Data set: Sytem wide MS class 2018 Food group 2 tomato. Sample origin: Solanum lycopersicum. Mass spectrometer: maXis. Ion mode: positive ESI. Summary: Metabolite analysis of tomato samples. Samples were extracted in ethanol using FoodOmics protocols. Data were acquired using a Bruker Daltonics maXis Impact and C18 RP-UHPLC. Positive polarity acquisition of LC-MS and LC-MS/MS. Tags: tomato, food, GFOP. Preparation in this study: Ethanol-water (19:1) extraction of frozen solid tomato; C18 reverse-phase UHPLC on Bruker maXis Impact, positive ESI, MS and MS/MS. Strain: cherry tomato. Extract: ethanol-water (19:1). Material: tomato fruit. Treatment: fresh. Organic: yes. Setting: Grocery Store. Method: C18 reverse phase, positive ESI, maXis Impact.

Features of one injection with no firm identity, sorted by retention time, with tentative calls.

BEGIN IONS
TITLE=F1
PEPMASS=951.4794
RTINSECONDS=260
717.245 2
639.303 3
592.351 2
591.349 8
448.311 6
447.308 12 C34H39+
431.307 4
430.303 35
429.299 100 C27H41O4+
412.296 15
411.289 40 C27H39O3+
394.279 7
393.279 17 C27H37O2+
375.266 4
369.277 3
334.055 3
333.063 21 C16H13O8+
331.222 2
325.113 2
291.199 6 C18H27O3+
274.191 2
273.185 11 C18H25O2+
227.182 2
213.162 2
163.059 3
145.051 3
140.115 3
139.113 31
127.038 2
125.096 2
END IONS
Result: Ion C45H75O21+, likely [M+H]+ of C45H74O21; structure open. Likely class: Steroids and steroid derivatives. Confidence 0.80.

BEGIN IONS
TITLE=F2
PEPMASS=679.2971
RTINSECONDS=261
679.297 8 C35H43N4O10+ (precursor)
648.274 10
647.271 22 C34H39N4O9+ loss of CH4O
629.258 7
627.246 8 C34H35N4O8+ loss of CH8O2
611.251 8 C34H35N4O7+ loss of CH8O3
523.228 17
522.223 41
492.209 11
491.202 34
490.198 85 C27H28N3O6+ loss of C8H15NO4
476.181 6
474.167 9 C26H24N3O6+
465.222 14
464.218 39
463.208 7
462.203 17 C26H28N3O5+
458.172 6 C26H24N3O5+
450.202 10
446.206 7
369.146 12 C20H21N2O5+
357.145 12 C19H21N2O5+
339.131 6
338.123 22
337.119 100 C19H17N2O4+
326.123 9
325.119 40 C18H17N2O4+
315.134 17 C17H19N2O4+
311.141 5 C18H19N2O3+
309.124 6 C18H17N2O3+
299.140 16 C17H19N2O3+
297.124 15 C17H17N2O3+
285.123 5 C16H17N2O3+
204.067 22 C11H10NO3+
166.087 35 C9H12NO2+
138.093 6 C8H12NO+
END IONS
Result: Tentatively Hv-NCC-1, COC(=O)C1C(=O)c2c([nH]c(Cc3[nH]c(C=O)c(C)c3CCO)c2C)C1c1[nH]c(CC2NC(=O)C(C(O)CO)=C2C)c(C)c1CCC(=O)O (C35H42N4O10, [M+H]+). Likely class: Tetrapyrroles and derivatives. Confidence 0.69.
Candidates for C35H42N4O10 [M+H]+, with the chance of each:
- Hv-NCC-1, COC(=O)C1C(=O)c2c([nH]c(Cc3[nH]c(C=O)c(C)c3CCO)c2C)C1c1[nH]c(CC2NC(=O)C(C(O)CO)=C2C)c(C)c1CCC(=O)O 69%
- none of these 31%

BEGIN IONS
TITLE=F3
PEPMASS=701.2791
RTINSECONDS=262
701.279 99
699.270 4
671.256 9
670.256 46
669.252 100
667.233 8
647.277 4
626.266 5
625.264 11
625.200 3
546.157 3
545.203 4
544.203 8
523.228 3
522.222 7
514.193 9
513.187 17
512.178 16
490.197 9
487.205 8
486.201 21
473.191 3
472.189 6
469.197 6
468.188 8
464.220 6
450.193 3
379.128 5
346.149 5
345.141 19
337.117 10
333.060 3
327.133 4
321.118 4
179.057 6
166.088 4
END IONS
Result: The ion is C35H42N4NaO10+.

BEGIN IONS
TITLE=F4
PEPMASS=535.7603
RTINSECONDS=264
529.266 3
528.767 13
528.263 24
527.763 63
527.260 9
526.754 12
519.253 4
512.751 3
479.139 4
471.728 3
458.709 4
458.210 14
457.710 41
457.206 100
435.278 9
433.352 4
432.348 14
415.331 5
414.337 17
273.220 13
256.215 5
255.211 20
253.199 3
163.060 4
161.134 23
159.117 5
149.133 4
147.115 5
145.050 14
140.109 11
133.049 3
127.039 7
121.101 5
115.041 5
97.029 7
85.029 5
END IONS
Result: Low-mass fragments fit 161.134 C12H17+, 140.109 C8H14NO+, 97.029 C5H5O2+.

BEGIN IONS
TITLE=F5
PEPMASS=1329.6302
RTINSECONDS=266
711.430 4
709.418 4
581.391 2
580.392 13
579.391 37
578.376 5
577.374 18
457.155 5
419.344 3
418.340 30
417.336 100 C27H45O3+
416.324 20
415.322 63 C27H43O3+
400.331 5
399.326 14 C27H43O2+
398.316 4
397.311 10 C27H41O2+
326.117 3
325.114 14 C12H21O10+
296.108 3
295.103 26 C11H19O9+
289.092 2
273.223 9 C19H29O+
265.093 4
259.081 8 C11H15O7+
255.213 3
241.073 4
215.182 3
181.122 4
169.123 3
163.061 21 C6H11O5+
145.050 13 C6H9O4+
133.050 7 C5H9O4+
127.040 5 C6H7O3+
115.040 4
85.030 3
END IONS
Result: Ion formula probably C61H101O31+. Confidence 0.53.

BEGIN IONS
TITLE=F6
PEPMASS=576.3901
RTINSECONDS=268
576.390 100 C33H54NO7+ (precursor)
574.373 1
573.307 1
560.375 1
559.383 4
558.380 8 C33H52NO6+ loss of H2O
543.270 1
396.328 1 C27H42NO+ loss of C6H12O6
373.193 1
271.207 3 C19H27O+
255.210 1
254.199 2
253.195 11 C19H25+
197.134 1 C15H17+
173.136 1
171.117 1 C13H15+
159.117 1 C12H15+
157.101 2 C12H13+
147.117 2 C11H15+
145.103 1 C11H13+
145.050 1 C6H9O4+
143.088 1
133.101 1 C10H13+
131.085 1
127.040 1 C6H7O3+
126.129 1 C8H16N+
121.103 1
114.092 2 C6H12NO+
109.102 1 C8H13+
107.088 1
105.070 1 C8H9+
91.039 1 C3H7O3+
END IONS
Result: Tentatively 3beta-{O-glucopyranosyloxy}-22alphaN-spirosol-5-ene, CC1CCC2(NC1)OC1CC3C4CC=C5CC(OC6OC(CO)C(O)C(O)C6O)CCC5(C)C4CCC3(C)C1C2C or a related isomer (C33H53NO7, [M+H]+). Likely class: Steroids and steroid derivatives. Confidence 0.55.
Candidates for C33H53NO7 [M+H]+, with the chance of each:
- 3beta-{O-glucopyranosyloxy}-22alphaN-spirosol-5-ene, CC1CCC2(NC1)OC1CC3C4CC=C5CC(OC6OC(CO)C(O)C(O)C6O)CCC5(C)C4CCC3(C)C1C2C 55%
- none of these 45%

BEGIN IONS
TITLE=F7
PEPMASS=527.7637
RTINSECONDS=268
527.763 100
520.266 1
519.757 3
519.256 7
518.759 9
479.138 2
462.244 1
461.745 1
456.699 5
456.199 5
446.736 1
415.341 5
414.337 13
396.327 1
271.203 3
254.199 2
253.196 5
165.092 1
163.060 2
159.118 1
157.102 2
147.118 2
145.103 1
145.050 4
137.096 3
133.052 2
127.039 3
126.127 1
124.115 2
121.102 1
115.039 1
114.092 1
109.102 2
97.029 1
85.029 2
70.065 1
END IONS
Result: Low-mass fragments fit 159.118 C12H15+, 157.102 C12H13+, 147.118 C11H15+, 121.102 C9H13+, 115.039 C5H7O3+, 109.102 C8H13+, 85.029 C4H5O2+, 70.065 C4H8N+.

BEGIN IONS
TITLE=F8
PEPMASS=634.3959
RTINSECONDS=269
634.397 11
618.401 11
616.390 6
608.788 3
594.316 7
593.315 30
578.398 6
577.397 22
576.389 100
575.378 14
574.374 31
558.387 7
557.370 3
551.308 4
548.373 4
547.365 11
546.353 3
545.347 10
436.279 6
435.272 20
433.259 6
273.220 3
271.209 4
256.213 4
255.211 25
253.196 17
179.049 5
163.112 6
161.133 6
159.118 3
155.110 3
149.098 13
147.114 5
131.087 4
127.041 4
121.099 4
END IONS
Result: Ion C35H56NO9+, likely [M+H]+ of C35H55NO9; structure open.

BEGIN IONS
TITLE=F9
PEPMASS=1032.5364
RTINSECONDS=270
1032.538 100 C50H82NO21+ (precursor)
1030.502 1
741.448 3 C39H65O13+
739.425 2
577.383 1
576.390 2 C33H54NO7+
471.225 2 C23H35O10+
417.337 3 C27H45O3+
415.326 2 C30H41N+•
414.337 5 C27H44NO2+
413.304 3
399.319 1
396.329 3 C27H42NO+
396.295 1 C19H42NO7+
395.287 2
325.122 2
253.196 2 C19H25+
163.060 2 C6H11O5+
145.048 2
133.052 2 C8H7NO+•
END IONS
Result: Ion C50H82NO21+, likely [M+H]+ of C50H81NO21; structure open. Likely class: Steroids and steroid derivatives. Confidence 0.73.
Candidates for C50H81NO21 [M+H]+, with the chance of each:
- CC1CCC2(C)C(=NC1)OC1CC3C4CCC5CC(OC6OC(CO)C(OC7OC(CO)C(O)C(OC8OCC(O)C(O)C8O)C7OC7OC(CO)C(O)C(O)C7O)C(O)C6O)CCC5(C)C4CCC3(C)C12 13%
- Dehydrotomatine, CC1CCC2(NC1)OC1CC3C4CC=C5CC(OC6OC(CO)C(OC7OC(CO)C(O)C(OC8OCC(O)C(O)C8O)C7OC7OC(CO)C(O)C(O)C7O)C(O)C6O)CCC5(C)C4CCC3(C)C1C2C 9%
- none of these 78%

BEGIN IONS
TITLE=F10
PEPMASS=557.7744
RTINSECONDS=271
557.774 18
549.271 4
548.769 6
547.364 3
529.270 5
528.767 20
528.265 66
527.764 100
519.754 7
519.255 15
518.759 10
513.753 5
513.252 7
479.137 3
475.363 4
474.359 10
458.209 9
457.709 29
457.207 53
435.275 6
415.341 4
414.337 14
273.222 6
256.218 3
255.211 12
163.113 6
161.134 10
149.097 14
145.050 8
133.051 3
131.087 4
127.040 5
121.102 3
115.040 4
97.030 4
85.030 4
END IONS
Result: Losses from the precursor: CH2O to 527.764. Low-mass fragments fit 161.134 C12H17+.

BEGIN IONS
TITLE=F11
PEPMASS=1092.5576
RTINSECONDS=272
1092.558 100 C52H86NO23+ (precursor)
1075.546 2
1074.553 4 C52H84NO22+ loss of H2O
1035.545 5
1034.542 18
1033.541 49
1032.537 87 C50H82NO21+ loss of C2H4O2
1003.515 3
435.274 2
414.337 2
385.310 2
325.113 3
295.104 3
273.221 6 C19H29O+
255.212 6 C19H27+
166.124 2
163.062 7 C6H11O5+
149.097 5 C10H13O+
145.049 6 C6H9O4+
133.051 3
115.039 2
END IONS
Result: Ion formula probably C52H86NO23+. Confidence 0.53.
Candidates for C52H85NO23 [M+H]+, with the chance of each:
- CC(=O)OC1CC(C)CNC12OC1CC3C4CCC5CC(OC6OC(CO)C(OC7OC(CO)C(O)C(OC8OCC(O)C(O)C8O)C7OC7OC(CO)C(O)C(O)C7O)C(O)C6O)CCC5(C)C4CCC3(C)C1C2C 40%
- none of these 60%

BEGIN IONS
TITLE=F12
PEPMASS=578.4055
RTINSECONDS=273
578.406 100 C33H56NO7+ (precursor)
562.398 1
561.397 4
560.396 10 C33H54NO6+ loss of H2O
436.279 1
435.275 4 C25H39O6+ loss of C8H17NO
273.222 2 C19H29O+
256.215 3
255.211 14 C19H27+
173.134 1 C13H17+
162.137 1
161.133 5 C12H17+
159.118 1 C12H15+
147.118 2 C11H15+
145.102 1 C11H13+
145.050 1 C6H9O4+
126.128 1 C8H16N+
124.113 1 C8H14N+
114.092 2 C6H12NO+
91.040 1 C3H7O3+
END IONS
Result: Likely CC1CCC2(NC1)OC1CC3C4CCC5CC(OC6OC(CO)C(O)C(O)C6O)CCC5(C)C4CCC3(C)C1C2C or a close isomer (C33H55NO7, [M+H]+). Likely class: Steroids and steroid derivatives. Confidence 0.71.
Candidates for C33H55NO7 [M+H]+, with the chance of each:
- CC1CCC2(NC1)OC1CC3C4CCC5CC(OC6OC(CO)C(O)C(O)C6O)CCC5(C)C4CCC3(C)C1C2C 71%
- none of these 29%

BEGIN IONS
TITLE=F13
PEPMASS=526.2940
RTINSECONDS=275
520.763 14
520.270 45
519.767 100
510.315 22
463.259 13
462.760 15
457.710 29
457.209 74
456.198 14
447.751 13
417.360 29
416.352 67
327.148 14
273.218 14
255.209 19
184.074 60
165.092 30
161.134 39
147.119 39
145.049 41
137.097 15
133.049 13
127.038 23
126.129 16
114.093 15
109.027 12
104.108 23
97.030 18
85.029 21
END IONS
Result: Low-mass fragments fit 161.134 C12H17+, 126.129 C8H16N+, 114.093 C6H12NO+, 104.108 C5H14NO+, 97.030 C5H5O2+, 85.029 C4H5O2+.

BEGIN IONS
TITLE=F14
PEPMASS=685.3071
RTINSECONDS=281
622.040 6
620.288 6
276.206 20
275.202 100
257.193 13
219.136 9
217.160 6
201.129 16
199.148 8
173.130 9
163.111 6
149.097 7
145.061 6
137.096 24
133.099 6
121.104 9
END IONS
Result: Low-mass fragments fit 149.097 C10H13O+, 145.061 C5H9N2O3+.

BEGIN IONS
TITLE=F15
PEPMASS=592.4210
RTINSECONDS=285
592.420 100 C34H58NO7+ (precursor)
575.403 4
574.411 10 C34H56NO6+ loss of H2O
273.223 4 C19H29O+
255.213 12 C19H27+
161.132 4 C12H17+
END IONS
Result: Ion C34H58NO7+, likely [M+H]+ of C34H57NO7; structure open. Likely class: Steroids and steroid derivatives. Confidence 0.72.
Candidates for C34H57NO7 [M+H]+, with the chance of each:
- CC1CCC2(NC1)OC1CC3C4CCC5CC(OCC6OC(CO)C(O)C(O)C6O)CCC5(C)C4CCC3(C)C1C2C (in silico) 10%
- CC1CCC2(OC3CC4C5CCC6CC(OC7OC(CO)C(O)C(O)C7O)CCC6(C)C5CCC4(C)C3C2C)N(C)C1 (in silico) 9%
- none of these 81%

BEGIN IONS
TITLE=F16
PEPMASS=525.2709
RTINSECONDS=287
457.212 5 C22H33O10+ loss of C5H8
416.350 15
276.204 19
275.203 100 C18H27O2+
257.192 26 C18H25O+
255.211 5 C19H27+
239.180 11 C18H23+
219.142 12
217.159 6 C15H21O+
215.145 18 C15H19O+
201.128 12 C14H17O+
199.151 6
197.136 5
191.143 27 C13H19O+
187.149 7 C14H19+
177.128 6 C12H17O+
175.113 8 C12H15O+
173.132 25
173.095 6
171.117 6 C13H15+
163.151 7
163.113 12 C11H15O+
161.136 9
159.119 11
159.080 5
149.099 8
145.099 9
139.115 5
138.100 5
137.097 35 C9H13O+
133.102 8 C10H13+
131.085 6
125.096 7
121.102 8 C9H13+
107.089 5
107.049 7 C7H7O+
END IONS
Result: Ion formula probably C27H41O10+. Confidence 0.89.
